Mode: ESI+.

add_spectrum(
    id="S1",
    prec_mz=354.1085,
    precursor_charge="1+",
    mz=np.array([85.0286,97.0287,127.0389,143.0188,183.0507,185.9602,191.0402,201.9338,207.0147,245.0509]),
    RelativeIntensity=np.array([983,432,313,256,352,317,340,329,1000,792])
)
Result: Fragments with one fitting formula: 127.0389 C6H7O3+, 97.0287 C5H5O2+, 85.0286 C4H5O2+. tR 15 s.

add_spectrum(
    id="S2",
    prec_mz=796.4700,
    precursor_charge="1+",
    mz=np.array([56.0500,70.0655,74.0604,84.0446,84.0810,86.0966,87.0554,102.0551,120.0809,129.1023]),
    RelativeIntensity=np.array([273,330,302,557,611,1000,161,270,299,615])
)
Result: Fragments with one fitting formula: 129.1023 C6H13N2O+, 120.0809 C8H10N+, 102.0551 C4H8NO2+, 87.0554 C3H7N2O+, 86.0966 C5H12N+, 84.0810 C5H10N+, 84.0446 C4H6NO+, 74.0604 C3H8NO+, 70.0655 C4H8N+, 56.0500 C3H6N+. tR 240 s.

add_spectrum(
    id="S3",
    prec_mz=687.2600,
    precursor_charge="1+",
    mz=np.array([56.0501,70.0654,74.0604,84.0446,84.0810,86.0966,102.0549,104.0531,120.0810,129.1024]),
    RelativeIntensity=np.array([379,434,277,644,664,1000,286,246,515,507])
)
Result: Best ion formula, uncertain: C35H39N6O7S+. Another ion of the same compound would help confirm this. Estimated probability 0.63. tR 241 s.
Peak formulas, by exact mass: m/z 129.1024 C6H13N2O+; m/z 120.0810 C8H10N+; m/z 104.0531 C4H10NS+; m/z 102.0549 C4H8NO2+; m/z 86.0966 C5H12N+; m/z 84.0810 C5H10N+; m/z 84.0446 C4H6NO+; m/z 74.0604 C3H8NO+; m/z 70.0654 C4H8N+; m/z 56.0501 C3H6N+

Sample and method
Species: Mus musculus
Instrument: Q Exactive
This injection: method: reverse phase C18, positive ESI, Q Exactive; material: liver; extract: methanol-water (1:1)
Project: ABX 3D Mouse Plates 1-16
